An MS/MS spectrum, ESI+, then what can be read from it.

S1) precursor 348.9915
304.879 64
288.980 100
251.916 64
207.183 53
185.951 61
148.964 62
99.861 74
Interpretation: Reads as inorganic or metal-containing ion. RT 4678 s.

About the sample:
Organism: Homo sapiens
MS platform: LTQ Orbitrap Velos
This injection: time: 7 hours; treatment: MERS-CoV expressing RFP infection; method: lipidomics, positive mode; material: Calu-3 2B4 cells
Project: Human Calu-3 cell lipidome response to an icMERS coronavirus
